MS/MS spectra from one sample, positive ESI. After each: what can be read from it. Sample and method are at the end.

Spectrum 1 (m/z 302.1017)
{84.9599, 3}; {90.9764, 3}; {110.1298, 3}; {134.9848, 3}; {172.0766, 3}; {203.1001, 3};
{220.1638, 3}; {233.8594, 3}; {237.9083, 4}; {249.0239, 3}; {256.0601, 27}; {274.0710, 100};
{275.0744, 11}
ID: Ion formula probably C16H16NO5+. RT 4.6 min.
Fragment ions: 274.0710: C14H12NO5+ (C2H4 lost) | 256.0601: C14H10NO4+ (C2H6O lost)
Ranked candidates for C16H15NO5 [M+H]+: CCOC(=O)c1cn2c(cc1=O)-c1cc(O)c(O)cc1CC2, p=0.07 | CCOC(=O)c1cn2c3c(cc(OC)cc3c1=O)C(=O)CC2, p=0.07 | other, p=0.86

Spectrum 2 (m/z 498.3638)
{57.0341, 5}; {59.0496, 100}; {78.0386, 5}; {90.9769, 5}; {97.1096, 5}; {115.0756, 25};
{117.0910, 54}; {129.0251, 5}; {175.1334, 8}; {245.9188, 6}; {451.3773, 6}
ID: C24H52NO9+; most likely C24H48O9 as [M+NH4]+. No structure assigned. Class: Organooxygen compounds. RT 4.7 min.
Fragment ions: 175.1334: C9H19O3+ | 117.0910: C6H13O2+ | 115.0756: C6H11O2+ | 59.0496: C3H7O+ | 57.0341: C3H5O+

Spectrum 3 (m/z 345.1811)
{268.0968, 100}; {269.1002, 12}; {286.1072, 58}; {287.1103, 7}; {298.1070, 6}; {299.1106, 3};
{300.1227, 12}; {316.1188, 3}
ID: Ion formula probably C19H25N2O4+. RT 4.9 min.
Fragment ions: 300.1227: C17H18NO4+ (C2H7N lost) | 286.1072: C16H16NO4+ (C3H9N lost) | 268.0968: C16H14NO3+ (C3H11NO lost)
Ranked candidates for C19H21NO4 [M+NH4]+: CCCOC(=O)c1cccc(N2C(=O)C3C4CCC(C4)C3C2=O)c1, p=0.12 | CC(C)OC(=O)c1cccc(N2C(=O)C3C4CCC(C4)C3C2=O)c1, p=0.08 | CC(C)OC(=O)c1cc2cc3c4c(c2oc1=O)CCCN4CCC3, p=0.04 | other, p=0.76

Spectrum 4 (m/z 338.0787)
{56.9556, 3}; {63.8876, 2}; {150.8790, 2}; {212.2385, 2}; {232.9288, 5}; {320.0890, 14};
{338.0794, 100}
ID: The ion is C17H17KNO4+. This ion alone may not settle the call. RT 4.9 min.

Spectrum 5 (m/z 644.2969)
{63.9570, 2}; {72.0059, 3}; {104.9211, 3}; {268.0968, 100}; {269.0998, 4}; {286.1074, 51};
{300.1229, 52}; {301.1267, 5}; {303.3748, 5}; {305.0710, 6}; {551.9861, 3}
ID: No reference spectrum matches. Formula candidates: C32H48NNaO9P+ (82% of fragment height); C36H42N3O8+ (77% of fragment height). RT 4.9 min.

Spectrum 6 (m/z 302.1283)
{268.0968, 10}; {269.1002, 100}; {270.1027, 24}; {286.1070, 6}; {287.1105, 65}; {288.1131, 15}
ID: Ion formula probably C19H16N3O+. Some main peaks are unassigned, so the spectrum may be mixed. RT 4.9 min.

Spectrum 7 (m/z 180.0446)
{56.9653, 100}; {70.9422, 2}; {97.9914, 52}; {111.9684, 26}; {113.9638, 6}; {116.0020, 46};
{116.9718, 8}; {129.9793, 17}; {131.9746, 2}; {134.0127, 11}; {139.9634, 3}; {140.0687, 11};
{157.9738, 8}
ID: Probably not a sample metabolite as such: calcium adduct ion, CaC6H10N3O+. RT 5.0 min.

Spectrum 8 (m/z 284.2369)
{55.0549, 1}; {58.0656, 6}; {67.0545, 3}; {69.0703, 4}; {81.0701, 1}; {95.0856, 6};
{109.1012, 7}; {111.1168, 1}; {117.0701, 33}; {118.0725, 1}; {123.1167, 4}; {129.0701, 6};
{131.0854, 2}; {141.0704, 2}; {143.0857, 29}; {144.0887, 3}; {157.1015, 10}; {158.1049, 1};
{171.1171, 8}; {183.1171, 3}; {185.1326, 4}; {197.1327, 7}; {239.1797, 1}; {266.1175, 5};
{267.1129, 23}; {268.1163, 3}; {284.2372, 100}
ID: C20H30N+; most likely C20H29N as [M+H]+. No structure assigned. RT 5.1 min.
Fragment ions: 284.2372: C20H30N+ precursor | 239.1797: C18H23+ (C2H7N lost) | 197.1327: C15H17+ (C5H13N lost) | 185.1326: C14H17+ (C6H13N lost) | 183.1171: C14H15+ | 171.1171: C13H15+ | 157.1015: C12H13+ | 143.0857: C11H11+ | 141.0704: C11H9+ | 131.0854: C10H11+ | 129.0701: C10H9+ | 123.1167: C9H15+ | 117.0701: C9H9+ | 109.1012: C8H13+ | 95.0856: C7H11+ | 69.0703: C5H9+ | 67.0545: C5H7+ | 58.0656: C3H8N+
Ranked candidates for C20H29N [M+H]+: CN(C)CCC=C1c2ccccc2CCC2CCCCC12, p=0.28 | other, p=0.72

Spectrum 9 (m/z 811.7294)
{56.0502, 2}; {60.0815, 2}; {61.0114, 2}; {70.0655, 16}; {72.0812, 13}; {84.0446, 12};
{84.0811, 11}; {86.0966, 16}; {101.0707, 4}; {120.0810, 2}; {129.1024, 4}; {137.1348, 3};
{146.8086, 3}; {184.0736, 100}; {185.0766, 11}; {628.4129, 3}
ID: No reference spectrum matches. No confident formula. RT 5.2 min.

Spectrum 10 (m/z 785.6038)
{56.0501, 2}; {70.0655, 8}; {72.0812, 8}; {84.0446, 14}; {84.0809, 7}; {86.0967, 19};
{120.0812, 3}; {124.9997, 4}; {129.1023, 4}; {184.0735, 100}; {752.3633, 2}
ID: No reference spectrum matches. No confident formula. RT 5.2 min.

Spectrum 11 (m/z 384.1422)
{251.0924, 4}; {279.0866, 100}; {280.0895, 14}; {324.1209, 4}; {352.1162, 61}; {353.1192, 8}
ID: Ion formula probably C19H23NNaO6+. This ion alone may not settle the call. RT 5.3 min.
Fragment ions: 352.1162: C18H19NNaO5+ (CH4O lost) | 324.1209: C17H19NNaO4+ (C2H4O2 lost) | 279.0866: C14H15O6+

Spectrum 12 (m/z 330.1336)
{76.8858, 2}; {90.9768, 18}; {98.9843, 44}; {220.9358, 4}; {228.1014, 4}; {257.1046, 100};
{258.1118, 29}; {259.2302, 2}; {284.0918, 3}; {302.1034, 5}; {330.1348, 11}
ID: Ion formula probably C18H20NO5+. RT 5.3 min.
Fragment ions: 330.1348: C18H20NO5+ precursor | 302.1034: C16H16NO5+ (C2H4 lost) | 258.1118: C15H16NO3+ (C3H4O2 lost) | 257.1046: C15H15NO3+•

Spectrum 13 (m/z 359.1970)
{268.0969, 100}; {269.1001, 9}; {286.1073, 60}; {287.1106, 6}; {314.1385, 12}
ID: Ion formula probably C20H27N2O4+. Some main peaks are unassigned, so the spectrum may be mixed. RT 5.3 min.

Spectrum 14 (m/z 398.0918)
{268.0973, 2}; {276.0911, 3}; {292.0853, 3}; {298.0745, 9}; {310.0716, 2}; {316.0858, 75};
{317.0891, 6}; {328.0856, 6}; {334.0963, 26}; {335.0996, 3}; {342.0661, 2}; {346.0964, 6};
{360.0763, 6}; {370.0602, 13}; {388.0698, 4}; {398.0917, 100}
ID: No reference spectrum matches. Formula candidates: C17H20NO8S+ (89% of fragment height). Precursor loses C2H4 to 370.0602. RT 5.3 min.

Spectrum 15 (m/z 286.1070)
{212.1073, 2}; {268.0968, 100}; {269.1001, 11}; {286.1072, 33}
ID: [M+H]+ of C16H15NO4, probably Coumarin 343, O=C(O)c1cc2cc3c4c(c2oc1=O)CCCN4CCC3. Class: Coumarins and derivatives. RT 5.3 min.
Fragment ions: 286.1072: C16H16NO4+ precursor | 268.0968: C16H14NO3+ (H2O lost)
Ranked candidates for C16H15NO4 [M+H]+: Coumarin 343, O=C(O)c1cc2cc3c4c(c2oc1=O)CCCN4CCC3, p=0.81 | other, p=0.19

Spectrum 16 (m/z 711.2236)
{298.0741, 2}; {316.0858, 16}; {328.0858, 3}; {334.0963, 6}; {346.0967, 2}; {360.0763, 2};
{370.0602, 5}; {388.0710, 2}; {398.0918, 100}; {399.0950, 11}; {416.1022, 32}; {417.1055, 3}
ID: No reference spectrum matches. Formula candidates: C31H39N2O17+ (100% of fragment height). RT 5.3 min.

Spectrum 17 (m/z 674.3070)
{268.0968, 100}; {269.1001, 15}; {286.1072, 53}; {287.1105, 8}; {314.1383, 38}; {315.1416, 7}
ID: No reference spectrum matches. Formula candidates: C38H48N3O4S2+ (100% of fragment height). RT 5.3 min.

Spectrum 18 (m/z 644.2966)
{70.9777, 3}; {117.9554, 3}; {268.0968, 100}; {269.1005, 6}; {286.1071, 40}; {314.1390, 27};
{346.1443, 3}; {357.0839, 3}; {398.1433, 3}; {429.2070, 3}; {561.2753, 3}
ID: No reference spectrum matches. Formula candidates: C32H48NNaO9P+ (91% of fragment height); C36H42N3O8+ (86% of fragment height). RT 5.4 min.

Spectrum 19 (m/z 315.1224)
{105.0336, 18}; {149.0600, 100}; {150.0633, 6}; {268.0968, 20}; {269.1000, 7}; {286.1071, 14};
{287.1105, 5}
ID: Ion formula probably C18H19O5+. This ion alone may not settle the call. RT 5.8 min.
Fragment ions: 149.0600: C9H9O2+ | 105.0336: C7H5O+
